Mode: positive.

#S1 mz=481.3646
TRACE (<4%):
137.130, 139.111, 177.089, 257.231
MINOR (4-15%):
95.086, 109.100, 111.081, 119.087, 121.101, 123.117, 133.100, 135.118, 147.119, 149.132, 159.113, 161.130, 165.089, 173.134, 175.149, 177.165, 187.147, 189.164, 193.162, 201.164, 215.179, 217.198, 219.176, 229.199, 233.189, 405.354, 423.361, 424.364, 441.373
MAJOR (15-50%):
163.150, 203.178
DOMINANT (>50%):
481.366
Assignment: Ion C30H50NaO3+, likely [M+Na]+ of C30H50O3; structure open. (p = 0.85). RT 452 s.
Peaks: 481.366 = precursor; 441.373 = C30H49O2+ (HNaO lost); 233.189 = C16H25O+; 215.179 = C16H23+; 201.164 = C15H21+; 189.164 = C14H21+; 187.147 = C14H19+; 177.089 = C9H14NaO2+; 175.149 = C13H19+; 165.089 = C8H14NaO2+; 149.132 = C11H17+; 139.111 = C9H15O+; 123.117 = C9H15+; 121.101 = C9H13+; 111.081 = C7H11O+; 95.086 = C7H11+

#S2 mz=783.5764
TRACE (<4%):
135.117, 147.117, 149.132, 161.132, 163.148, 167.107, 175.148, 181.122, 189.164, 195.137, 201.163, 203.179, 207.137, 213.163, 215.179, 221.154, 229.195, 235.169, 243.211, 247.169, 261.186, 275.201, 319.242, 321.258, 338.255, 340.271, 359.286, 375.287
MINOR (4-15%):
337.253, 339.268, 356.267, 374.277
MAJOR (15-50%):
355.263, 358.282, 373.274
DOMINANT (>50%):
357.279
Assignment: [M+H]+ of C48H78O8; a weak lead is CC(CCC(=O)O)C1CCC2C3C(O)CC4CC(OC(=O)CCC(C)C5CCC6C7C(O)CC8CC(O)CCC8(C)C7CC(O)C56C)CCC4(C)C3CCC12C or something close to it. (p = 0.52). RT 379 s.
Peaks: 373.274 = C24H37O3+; 357.279 = C24H37O2+; 355.263 = C24H35O2+; 339.268 = C24H35O+; 337.253 = C24H33O+
Candidates for C48H78O8 [M+H]+, with the chance of each: CC(CCC(=O)O)C1CCC2C3C(O)CC4CC(OC(=O)CCC(C)C5CCC6C7C(O)CC8CC(O)CCC8(C)C7CC(O)C56C)CCC4(C)C3CCC12C (38%); CC(CCC(=O)OC1CCC2(C)C(C1)CC(O)C1C2CC(O)C2(C)C(C(C)CCC(=O)O)CCC12)C1CCC2C3CCC4CC(O)CCC4(C)C3CC(O)C12C (10%); CC(CCC(=O)OC1CCC2(C)C(C1)CC(O)C1C2CC(O)C2(C)C(C(C)CCC(=O)O)CCC12)C1CCC2C3C(O)CC4CC(O)CCC4(C)C3CCC12C (7%); something else (45%)

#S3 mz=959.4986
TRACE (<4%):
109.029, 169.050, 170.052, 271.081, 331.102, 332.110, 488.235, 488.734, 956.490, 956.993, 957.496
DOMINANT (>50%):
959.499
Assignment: Composition C49H76NaO17+; not identified further. This ion alone may not settle the call. RT 412 s.

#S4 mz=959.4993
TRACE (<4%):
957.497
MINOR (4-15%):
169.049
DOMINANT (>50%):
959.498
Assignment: Ion C49H76NaO17+, likely [M+Na]+ of C49H76O17; structure open. This ion alone may not settle the call. (p = 0.91). RT 404 s.
Peaks: 959.498 = precursor; 169.049 = C8H9O4+

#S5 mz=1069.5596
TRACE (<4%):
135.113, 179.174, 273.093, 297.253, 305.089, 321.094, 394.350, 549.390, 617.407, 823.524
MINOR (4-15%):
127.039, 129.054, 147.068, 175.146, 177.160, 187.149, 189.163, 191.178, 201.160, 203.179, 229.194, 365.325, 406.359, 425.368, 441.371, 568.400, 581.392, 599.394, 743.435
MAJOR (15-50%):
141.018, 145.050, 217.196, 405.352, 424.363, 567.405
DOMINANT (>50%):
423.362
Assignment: [M+H]+ of C54H84O21; probably Soyasaponin bg, CC1=C(O)C(=O)CC(OC2CC(C)(C)CC3C4=CCC5C6(C)CCC(OC7OC(C(=O)O)C(O)C(O)C7OC7OC(CO)C(O)C(O)C7OC7OC(C)C(O)C(O)C7O)C(C)(CO)C6CCC5(C)C4(C)CCC23C)O1 or a near isomer. (p = 0.70). RT 352 s.
Peaks: 743.435 = C42H63O11+; 599.394 = C36H55O7+; 441.371 = C30H49O2+; 423.362 = C30H47O+; 405.352 = C30H45+; 217.196 = C16H25+; 203.179 = C15H23+; 189.163 = C14H21+; 145.050 = C6H9O4+; 141.018 = C6H5O4+; 129.054 = C6H9O3+; 127.039 = C6H7O3+
Candidates for C54H84O21 [M+H]+, with the chance of each: Soyasaponin bg, CC1=C(O)C(=O)CC(OC2CC(C)(C)CC3C4=CCC5C6(C)CCC(OC7OC(C(=O)O)C(O)C(O)C7OC7OC(CO)C(O)C(O)C7OC7OC(C)C(O)C(O)C7O)C(C)(CO)C6CCC5(C)C4(C)CCC23C)O1 (70%); something else (30%)

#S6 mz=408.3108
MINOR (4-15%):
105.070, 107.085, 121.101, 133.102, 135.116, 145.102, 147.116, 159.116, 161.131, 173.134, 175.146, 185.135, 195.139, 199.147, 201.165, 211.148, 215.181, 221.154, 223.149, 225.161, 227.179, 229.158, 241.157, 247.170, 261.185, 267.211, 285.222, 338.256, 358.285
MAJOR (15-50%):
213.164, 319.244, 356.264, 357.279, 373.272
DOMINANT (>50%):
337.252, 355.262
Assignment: [M+NH4]+ of C24H38O4; a weak lead is 7alpha-hydroxy-3-oxo-5beta-cholan-24-oate, CC(CCC(=O)O)C1CCC2C3C(O)CC4CC(=O)CCC4(C)C3CCC12C or something close to it. Class: Steroids and steroid derivatives. (p = 0.68). RT 380 s.
Peaks: 373.272 = C24H37O3+ (H2O + NH3 lost); 355.262 = C24H35O2+ (2 H2O + NH3 lost); 337.252 = C24H33O+ (H9NO3 lost); 261.185 = C17H25O2+; 247.170 = C16H23O2+; 221.154 = C14H21O2+; 213.164 = C16H21+; 211.148 = C16H19+; 199.147 = C15H19+; 159.116 = C12H15+; 147.116 = C11H15+; 135.116 = C10H15+; 121.101 = C9H13+; 107.085 = C8H11+; 105.070 = C8H9+
Candidates for C24H38O4 [M+NH4]+, with the chance of each: 7alpha-hydroxy-3-oxo-5beta-cholan-24-oate, CC(CCC(=O)O)C1CCC2C3C(O)CC4CC(=O)CCC4(C)C3CCC12C (41%); 12alpha-hydroxy-3-oxo-5beta-cholan-24-oate, CC(CCC(=O)O)C1CCC2C3CCC4CC(=O)CCC4(C)C3CC(O)C12C (24%); 3beta-Hydroxy-11-oxo-5beta-cholan-24-oic Acid, CC(CCC(=O)O)C1CCC2C3CCC4CC(O)CCC4(C)C3C(=O)CC12C (6%); CC(CCC(=O)O)C1CCC2C3CC(=O)C4CC(O)CCC4(C)C3CCC12C (5%); something else (24%)

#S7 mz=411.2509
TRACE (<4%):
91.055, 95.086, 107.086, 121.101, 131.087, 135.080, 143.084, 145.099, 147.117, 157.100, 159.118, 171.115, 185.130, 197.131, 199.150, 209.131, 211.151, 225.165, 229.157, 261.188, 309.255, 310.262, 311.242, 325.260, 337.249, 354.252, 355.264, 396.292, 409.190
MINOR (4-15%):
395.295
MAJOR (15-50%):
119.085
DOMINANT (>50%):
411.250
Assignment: Ion C24H36NaO4+, likely [M+Na]+ of C24H36O4; structure open. Class: Steroids and steroid derivatives. (p = 0.83). RT 363 s.
Peaks: 411.250 = precursor; 337.249 = C22H34NaO+ (C2H2O3 lost); 229.157 = C14H22NaO+; 225.165 = C17H21+; 209.131 = C16H17+; 147.117 = C11H15+; 135.080 = C9H11O+; 121.101 = C9H13+; 119.085 = C9H11+; 107.086 = C8H11+; 95.086 = C7H11+
Candidates for C24H36O4 [M+Na]+, with the chance of each: 3,12-Diketocholanic acid, CC(CCC(=O)O)C1CCC2C3CCC4CC(=O)CCC4(C)C3CC(=O)C12C (39%); 7alpha-hydroxy-3-oxochol-4-en-24-oate, CC(CCC(=O)O)C1CCC2C3C(O)CC4=CC(=O)CCC4(C)C3CCC12C (16%); 3,6-Diketocholanic acid, CC(CCC(=O)O)C1CCC2C3CC(=O)C4CC(=O)CCC4(C)C3CCC12C (8%); CC(CCC(=O)O)C1CC(=O)C2=C3CCC4CC(O)CCC4(C)C3CCC21C (5%); something else (32%)

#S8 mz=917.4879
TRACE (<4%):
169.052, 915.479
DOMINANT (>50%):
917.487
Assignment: Ion formula probably C47H74NaO16+. A better scan would help confirm this. RT 384 s.

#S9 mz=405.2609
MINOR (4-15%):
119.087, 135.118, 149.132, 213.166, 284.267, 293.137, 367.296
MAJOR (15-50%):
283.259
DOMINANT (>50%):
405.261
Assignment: Ion formula probably C22H38NaO5+. A better scan would help confirm this. RT 420 s.

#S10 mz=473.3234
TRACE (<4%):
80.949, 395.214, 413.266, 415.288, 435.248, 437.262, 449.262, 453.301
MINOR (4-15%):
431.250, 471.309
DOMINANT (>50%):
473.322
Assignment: Ion C27H46NaO5+, likely [M+Na]+ of C27H46O5; structure open. RT 383 s.

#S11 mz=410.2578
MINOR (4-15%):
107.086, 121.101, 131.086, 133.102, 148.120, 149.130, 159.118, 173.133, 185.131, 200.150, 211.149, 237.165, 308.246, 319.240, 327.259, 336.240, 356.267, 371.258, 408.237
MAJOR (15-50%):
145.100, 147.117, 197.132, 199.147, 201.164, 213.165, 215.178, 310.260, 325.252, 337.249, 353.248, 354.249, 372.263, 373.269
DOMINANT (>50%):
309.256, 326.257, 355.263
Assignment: Small ions: 147.117 C11H15+, 133.102 C10H13+, 121.101 C9H13+, 107.086 C8H11+. No formula scored well. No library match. RT 360 s.

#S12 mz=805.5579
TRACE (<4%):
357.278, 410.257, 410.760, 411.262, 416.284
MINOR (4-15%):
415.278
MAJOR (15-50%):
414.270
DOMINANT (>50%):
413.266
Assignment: [M+Na]+ of C48H78O8; a weak lead is CC(CCC(=O)O)C1CCC2C3C(O)CC4CC(OC(=O)CCC(C)C5CCC6C7C(O)CC8CC(O)CCC8(C)C7CC(O)C56C)CCC4(C)C3CCC12C or something close to it. This ion alone may not settle the call. (p = 0.51). RT 379 s.

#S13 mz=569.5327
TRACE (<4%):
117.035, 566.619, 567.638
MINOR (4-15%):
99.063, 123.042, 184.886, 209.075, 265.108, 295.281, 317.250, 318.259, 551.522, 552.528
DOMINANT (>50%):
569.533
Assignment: Reads as inorganic or metal-containing ion. A better scan would help confirm this. (p = 0.78). RT 516 s.

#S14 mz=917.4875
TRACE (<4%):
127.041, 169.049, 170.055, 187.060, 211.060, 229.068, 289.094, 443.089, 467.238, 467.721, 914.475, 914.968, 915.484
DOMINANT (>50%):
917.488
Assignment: Ion formula probably C47H74NaO16+. A better scan would help confirm this. (p = 0.74). RT 387 s.
Peaks: 229.068 = C8H14NaO6+; 211.060 = C10H11O5+; 187.060 = C8H11O5+; 169.049 = C8H9O4+

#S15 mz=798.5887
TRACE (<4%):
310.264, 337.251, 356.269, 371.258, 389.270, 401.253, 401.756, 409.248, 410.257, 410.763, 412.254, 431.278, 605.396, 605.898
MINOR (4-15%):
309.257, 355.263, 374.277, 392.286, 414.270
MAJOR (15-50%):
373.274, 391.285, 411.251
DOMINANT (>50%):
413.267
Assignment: Ion formula probably C48H80NO8+. This ion alone may not settle the call. (p = 0.86). RT 359 s.
Peaks: 413.267 = C26H37O4+; 411.251 = C26H35O4+; 391.285 = C24H39O4+; 373.274 = C24H37O3+; 355.263 = C24H35O2+; 309.257 = C23H33+

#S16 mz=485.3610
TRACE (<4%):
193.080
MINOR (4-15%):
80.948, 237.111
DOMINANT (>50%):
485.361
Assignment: Ion formula probably C29H50NaO4+. This ion alone may not settle the call. RT 507 s.

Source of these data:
Sample origin: Acinonyx jubatus
Instrument: maXis
Sample: method: C18 positive ESI maXis; material: feces; treatment: diet change to new meat diet; health: healthy; time: DAY 23
Dataset: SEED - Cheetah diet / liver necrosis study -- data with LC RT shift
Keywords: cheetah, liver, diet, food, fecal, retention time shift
